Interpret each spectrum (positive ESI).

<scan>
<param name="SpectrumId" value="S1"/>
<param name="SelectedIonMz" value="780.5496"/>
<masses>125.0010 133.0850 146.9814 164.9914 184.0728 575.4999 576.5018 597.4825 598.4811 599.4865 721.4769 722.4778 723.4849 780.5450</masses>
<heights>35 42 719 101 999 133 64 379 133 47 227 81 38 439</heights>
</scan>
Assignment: Best ion formula, uncertain: C42H80NNaO8P+. Class: Glycerophospholipids. RT 9.8 min.
Fragment ions: 146.9814 C2H5NaO4P+; 721.4769 C39H71NaO8P+ (loss of C3H9N); 780.5450 precursor

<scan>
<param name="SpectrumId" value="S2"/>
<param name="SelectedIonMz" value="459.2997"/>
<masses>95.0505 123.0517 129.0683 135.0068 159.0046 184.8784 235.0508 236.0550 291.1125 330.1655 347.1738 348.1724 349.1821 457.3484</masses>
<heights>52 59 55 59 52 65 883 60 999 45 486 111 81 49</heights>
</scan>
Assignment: Best ion formula, uncertain: C28H44O3P+. Another ion of the same compound would help confirm this. RT 9.7 min.

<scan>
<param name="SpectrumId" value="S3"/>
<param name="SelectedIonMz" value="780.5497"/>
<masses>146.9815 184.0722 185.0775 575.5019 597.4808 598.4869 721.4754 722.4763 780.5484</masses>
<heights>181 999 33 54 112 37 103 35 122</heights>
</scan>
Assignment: Best ion formula, uncertain: C42H80NNaO8P+. Class: Glycerophospholipids. RT 8.7 min.
Fragment ions: 146.9815 C2H5NaO4P+; 721.4754 C39H71NaO8P+ (loss of C3H9N)

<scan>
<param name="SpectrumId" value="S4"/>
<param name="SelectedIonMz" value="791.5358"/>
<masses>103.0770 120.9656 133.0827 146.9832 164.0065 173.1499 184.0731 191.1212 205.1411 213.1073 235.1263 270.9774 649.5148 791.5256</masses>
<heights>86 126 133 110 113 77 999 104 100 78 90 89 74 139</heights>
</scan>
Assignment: Best ion formula, uncertain: C45H77NO8P+. The selected precursor is its M+1 isotope peak. RT 9.8 min.

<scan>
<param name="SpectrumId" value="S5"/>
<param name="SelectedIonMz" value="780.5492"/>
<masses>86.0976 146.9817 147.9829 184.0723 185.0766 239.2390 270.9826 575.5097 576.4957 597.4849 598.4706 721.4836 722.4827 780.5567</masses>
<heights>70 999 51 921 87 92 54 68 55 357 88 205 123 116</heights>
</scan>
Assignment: Best ion formula, uncertain: C44H79NO8P+. Class: Glycerophospholipids. RT 10.4 min.
Fragment ions: 86.0976 C5H12N+; 239.2390 C16H31O+; 721.4836 C41H70O8P+ (loss of C3H9N); 722.4827 C40H69NO8P+ (loss of C4H10); 780.5567 precursor

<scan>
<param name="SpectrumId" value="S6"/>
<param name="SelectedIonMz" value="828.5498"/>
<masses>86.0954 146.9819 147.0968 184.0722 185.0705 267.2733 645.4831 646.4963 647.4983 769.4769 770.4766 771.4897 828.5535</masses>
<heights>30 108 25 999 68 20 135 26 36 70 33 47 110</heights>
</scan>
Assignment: Best ion formula, uncertain: C46H80NNaO8P+. Class: Glycerophospholipids. A better scan would help confirm this. RT 9.4 min.
Fragment ions: 146.9819 C2H5NaO4P+; 769.4769 C43H71NaO8P+ (loss of C3H9N); 828.5535 precursor

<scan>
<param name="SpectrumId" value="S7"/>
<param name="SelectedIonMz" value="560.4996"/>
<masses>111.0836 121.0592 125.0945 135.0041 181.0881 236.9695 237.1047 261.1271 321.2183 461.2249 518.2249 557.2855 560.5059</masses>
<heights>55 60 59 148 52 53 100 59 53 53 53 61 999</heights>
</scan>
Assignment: Best ion formula, uncertain: C34H67NNaO3+. Another ion of the same compound would help confirm this. RT 12.0 min.

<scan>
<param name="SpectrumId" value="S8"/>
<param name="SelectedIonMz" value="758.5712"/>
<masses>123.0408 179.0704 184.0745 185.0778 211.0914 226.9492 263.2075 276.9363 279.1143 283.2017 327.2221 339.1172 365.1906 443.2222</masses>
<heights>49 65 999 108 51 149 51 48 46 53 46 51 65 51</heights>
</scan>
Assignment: Ion C42H81NO8P+, likely [M+H]+ of C42H80NO8P; structure open. Class: Glycerophospholipids. A better scan would help confirm this. RT 11.7 min.
Fragment ions: 179.0704 C10H11O3+; 279.1143 C15H20O3P+

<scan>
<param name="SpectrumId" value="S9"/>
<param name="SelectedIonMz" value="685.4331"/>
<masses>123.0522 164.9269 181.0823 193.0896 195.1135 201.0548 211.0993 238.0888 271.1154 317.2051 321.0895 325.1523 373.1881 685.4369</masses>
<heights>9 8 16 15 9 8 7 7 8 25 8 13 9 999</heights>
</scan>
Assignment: Best ion formula, uncertain: C42H63NaO4P+. Another ion of the same compound would help confirm this. RT 12.0 min.

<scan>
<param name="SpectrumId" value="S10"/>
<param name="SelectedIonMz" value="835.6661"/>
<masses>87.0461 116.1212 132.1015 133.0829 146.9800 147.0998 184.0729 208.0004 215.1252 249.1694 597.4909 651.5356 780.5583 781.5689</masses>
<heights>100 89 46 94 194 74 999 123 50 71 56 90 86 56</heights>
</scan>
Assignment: Ion C49H92N2O6P+, likely [M+H]+ of C49H91N2O6P; structure open. Class: Sphingolipids. RT 9.2 min.
Fragment ions: 132.1015 C6H14NO2+; 208.0004 C5H7NO6P+

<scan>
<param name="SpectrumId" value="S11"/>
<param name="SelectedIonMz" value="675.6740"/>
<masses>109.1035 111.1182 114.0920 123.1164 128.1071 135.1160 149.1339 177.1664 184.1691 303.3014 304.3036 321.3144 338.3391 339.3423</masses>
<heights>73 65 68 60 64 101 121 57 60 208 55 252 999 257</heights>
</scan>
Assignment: Composition C44H87N2O2+; not identified further. RT 9.7 min.

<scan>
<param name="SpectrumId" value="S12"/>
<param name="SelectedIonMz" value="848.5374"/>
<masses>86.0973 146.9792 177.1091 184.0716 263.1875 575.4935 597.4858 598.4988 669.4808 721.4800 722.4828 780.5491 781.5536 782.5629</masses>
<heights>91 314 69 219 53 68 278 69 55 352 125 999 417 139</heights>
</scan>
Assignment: Best ion formula, uncertain: C45H80NNaO10P+. Another ion of the same compound would help confirm this. RT 9.2 min.
Fragment ions: 86.0973 C5H12N+; 263.1875 C13H27O5+

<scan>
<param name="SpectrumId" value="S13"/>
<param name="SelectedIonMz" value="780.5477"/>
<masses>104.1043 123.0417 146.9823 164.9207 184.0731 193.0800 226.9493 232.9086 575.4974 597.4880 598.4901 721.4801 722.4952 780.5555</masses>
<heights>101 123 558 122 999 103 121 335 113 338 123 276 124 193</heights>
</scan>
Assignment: Likely the lipid PC 36:5 (C44H78NO8P, [M+H]+). RT 10.9 min.
Fragment ions: 721.4801 C41H70O8P+ (loss of C3H9N); 722.4952 C41H71O8P+•; 780.5555 precursor

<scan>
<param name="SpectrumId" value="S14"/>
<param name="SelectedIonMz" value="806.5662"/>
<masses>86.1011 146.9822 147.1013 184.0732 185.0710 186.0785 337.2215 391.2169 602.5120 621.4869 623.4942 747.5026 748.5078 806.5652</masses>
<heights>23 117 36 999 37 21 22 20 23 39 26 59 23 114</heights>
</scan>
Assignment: Likely the lipid PC 38:6 (C46H80NO8P, [M+H]+). RT 9.9 min.
Fragment ions: 747.5026 C43H72O8P+ (loss of C3H9N)

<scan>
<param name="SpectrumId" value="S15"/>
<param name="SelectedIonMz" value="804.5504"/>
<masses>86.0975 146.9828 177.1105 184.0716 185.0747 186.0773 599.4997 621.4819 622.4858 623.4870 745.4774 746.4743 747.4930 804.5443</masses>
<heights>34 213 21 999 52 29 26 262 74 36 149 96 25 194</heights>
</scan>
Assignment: Composition C46H79NO8P+; not identified further. RT 8.7 min.

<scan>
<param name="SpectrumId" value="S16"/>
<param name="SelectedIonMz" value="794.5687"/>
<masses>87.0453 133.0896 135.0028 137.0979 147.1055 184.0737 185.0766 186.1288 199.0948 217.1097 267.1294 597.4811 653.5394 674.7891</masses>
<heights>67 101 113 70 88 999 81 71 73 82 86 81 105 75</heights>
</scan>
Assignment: Best ion formula, uncertain: C45H81NO8P+. Class: Glycerophospholipids. RT 9.6 min.
Fragment ions: 87.0453 C4H7O2+; 133.0896 C9H11N+•; 186.1288 C13H16N+

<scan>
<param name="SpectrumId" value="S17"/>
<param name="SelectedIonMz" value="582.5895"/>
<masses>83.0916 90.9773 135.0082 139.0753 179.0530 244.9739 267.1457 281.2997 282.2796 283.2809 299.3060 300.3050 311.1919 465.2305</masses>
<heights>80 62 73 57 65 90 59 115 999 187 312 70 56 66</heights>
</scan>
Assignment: Best ion formula, uncertain: C36H76N3O2+. A better scan would help confirm this. RT 10.2 min.
Fragment ions: 139.0753 C8H11O2+; 282.2796 C18H36NO+; 299.3060 C18H39N2O+
Structure candidates for C36H72N2O2 [M+NH4]+, most likely first: N-[2-(hexadecanoylamino)ethyl]octadecanamide, CCCCCCCCCCCCCCCCCC(=O)NCCNC(=O)CCCCCCCCCCCCCCC, p=0.30; something else, p=0.70

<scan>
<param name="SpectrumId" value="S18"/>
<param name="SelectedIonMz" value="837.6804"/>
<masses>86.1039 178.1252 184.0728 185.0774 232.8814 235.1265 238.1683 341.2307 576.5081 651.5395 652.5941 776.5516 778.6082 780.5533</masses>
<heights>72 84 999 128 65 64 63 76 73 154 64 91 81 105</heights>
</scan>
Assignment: Best ion formula, uncertain: C49H94N2O6P+. RT 8.7 min.
Fragment ions: 651.5395 C39H74NO4P+•; 778.6082 C46H85NO6P+ (loss of C3H9N)

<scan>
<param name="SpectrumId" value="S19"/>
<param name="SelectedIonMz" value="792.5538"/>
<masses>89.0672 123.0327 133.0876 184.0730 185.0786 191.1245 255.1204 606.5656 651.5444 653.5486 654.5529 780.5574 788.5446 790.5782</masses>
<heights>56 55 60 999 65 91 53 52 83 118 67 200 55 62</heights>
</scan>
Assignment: Best ion formula, uncertain: C45H79NO8P+. RT 9.0 min.
Fragment ions: 606.5656 C42H72NO+

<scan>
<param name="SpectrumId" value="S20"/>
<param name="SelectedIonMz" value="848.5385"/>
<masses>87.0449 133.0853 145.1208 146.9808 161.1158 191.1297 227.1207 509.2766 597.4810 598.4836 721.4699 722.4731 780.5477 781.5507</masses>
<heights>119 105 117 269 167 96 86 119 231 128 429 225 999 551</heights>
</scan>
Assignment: Best ion formula, uncertain: C45H80NNaO10P+. Another ion of the same compound would help confirm this. RT 9.8 min.
Fragment ions: 87.0449 C4H7O2+; 146.9808 C3HNO6+•; 191.1297 C9H19O4+

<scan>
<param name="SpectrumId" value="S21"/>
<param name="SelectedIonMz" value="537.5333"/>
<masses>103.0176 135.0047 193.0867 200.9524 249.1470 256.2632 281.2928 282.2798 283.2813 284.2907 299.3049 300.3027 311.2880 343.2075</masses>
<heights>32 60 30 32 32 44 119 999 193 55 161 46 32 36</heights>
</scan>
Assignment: [M+H]+ of C34H68N2O2; a weak lead is N-[2-(hexadecanoylamino)ethyl]hexadecanamide, CCCCCCCCCCCCCCCC(=O)NCCNC(=O)CCCCCCCCCCCCCCC or something close to it. A better scan would help confirm this. RT 10.1 min.
Fragment ions: 256.2632 C16H34NO+; 282.2798 C18H36NO+; 299.3049 C18H39N2O+
Structure candidates for C34H68N2O2 [M+H]+, most likely first: N-[2-(hexadecanoylamino)ethyl]hexadecanamide, CCCCCCCCCCCCCCCC(=O)NCCNC(=O)CCCCCCCCCCCCCCC, p=0.70; something else, p=0.30

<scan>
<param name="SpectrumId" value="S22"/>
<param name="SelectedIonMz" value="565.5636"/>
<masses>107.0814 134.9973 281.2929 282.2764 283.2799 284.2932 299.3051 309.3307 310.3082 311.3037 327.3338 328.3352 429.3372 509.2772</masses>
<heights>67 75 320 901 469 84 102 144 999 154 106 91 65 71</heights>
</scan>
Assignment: Best ion formula, uncertain: C36H73N2O2+. A better scan would help confirm this. RT 9.9 min.

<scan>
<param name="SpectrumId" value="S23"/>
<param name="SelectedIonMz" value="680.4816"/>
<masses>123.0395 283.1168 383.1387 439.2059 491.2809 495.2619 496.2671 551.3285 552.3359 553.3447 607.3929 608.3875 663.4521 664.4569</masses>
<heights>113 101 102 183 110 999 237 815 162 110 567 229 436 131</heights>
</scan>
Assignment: Best ion formula, uncertain: C42H67NO4P+. A better scan would help confirm this. RT 12.0 min.
Fragment ions: 439.2059 C26H32O4P+; 551.3285 C34H48O4P+; 552.3359 C34H49O4P+•; 553.3447 C34H50O4P+; 607.3929 C38H56O4P+ (loss of C4H11N); 608.3875 C37H55NO4P+ (loss of C5H12); 663.4521 C42H64O4P+ (loss of NH3)

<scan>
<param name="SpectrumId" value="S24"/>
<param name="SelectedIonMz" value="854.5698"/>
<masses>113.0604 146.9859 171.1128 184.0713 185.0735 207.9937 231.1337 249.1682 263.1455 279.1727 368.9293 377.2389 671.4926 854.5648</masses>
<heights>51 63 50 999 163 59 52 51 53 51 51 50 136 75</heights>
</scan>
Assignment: Best ion formula, uncertain: C50H81NO8P+. A better scan would help confirm this. RT 8.8 min.

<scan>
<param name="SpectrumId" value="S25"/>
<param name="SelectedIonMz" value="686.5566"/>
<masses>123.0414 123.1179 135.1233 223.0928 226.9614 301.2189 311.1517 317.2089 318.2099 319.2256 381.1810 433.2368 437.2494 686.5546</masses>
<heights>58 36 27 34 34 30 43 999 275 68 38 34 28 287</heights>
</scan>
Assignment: Best ion formula, uncertain: C45H74NaO3+. The selected precursor is its M+1 isotope peak. RT 12.6 min.

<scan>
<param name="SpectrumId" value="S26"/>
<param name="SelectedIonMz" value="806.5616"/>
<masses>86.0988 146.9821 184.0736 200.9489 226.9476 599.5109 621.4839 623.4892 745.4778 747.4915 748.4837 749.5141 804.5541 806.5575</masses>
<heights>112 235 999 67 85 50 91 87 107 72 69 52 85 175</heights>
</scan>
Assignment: Likely the lipid PC 38:6 (C46H80NO8P, [M+H]+). RT 10.4 min.
Fragment ions: 621.4839 C34H70O7P+; 749.5141 C43H74O8P+ (loss of C3H7N)

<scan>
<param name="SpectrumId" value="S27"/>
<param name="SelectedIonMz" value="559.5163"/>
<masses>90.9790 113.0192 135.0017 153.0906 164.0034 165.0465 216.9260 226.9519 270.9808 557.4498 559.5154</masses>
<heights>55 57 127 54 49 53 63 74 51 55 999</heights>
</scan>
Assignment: Best ion formula, uncertain: C34H68N2NaO2+. Another ion of the same compound would help confirm this. RT 10.1 min.

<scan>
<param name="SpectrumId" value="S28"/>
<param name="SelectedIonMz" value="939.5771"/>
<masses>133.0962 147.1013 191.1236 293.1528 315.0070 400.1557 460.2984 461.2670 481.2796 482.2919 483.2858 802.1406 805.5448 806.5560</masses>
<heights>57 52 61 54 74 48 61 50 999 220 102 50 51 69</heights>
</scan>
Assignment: Ion C56H86NaO6P2+, likely [2M+Na]+ of C28H43O3P; structure open. Class: Benzene and substituted derivatives. Another ion of the same compound would help confirm this. RT 9.7 min.
Fragment ions: 147.1013 C7H15O3+

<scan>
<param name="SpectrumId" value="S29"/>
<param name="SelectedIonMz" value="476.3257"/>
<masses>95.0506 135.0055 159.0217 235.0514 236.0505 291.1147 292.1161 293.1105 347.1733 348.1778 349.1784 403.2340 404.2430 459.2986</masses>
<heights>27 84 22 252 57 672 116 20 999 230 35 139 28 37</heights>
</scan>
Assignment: Composition C28H47NO3P+; not identified further. A better scan would help confirm this. Much of the strong signal is not assigned to this ion. RT 9.7 min.

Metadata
Species: Mus musculus
MS platform: maXis 4G
This injection: material: esophagus; extract: methanol-water (7:3); treatment: glycocholic acid gavage
Data set: Bile acids gavage experiment
Tags: bile acids, mice
Accession: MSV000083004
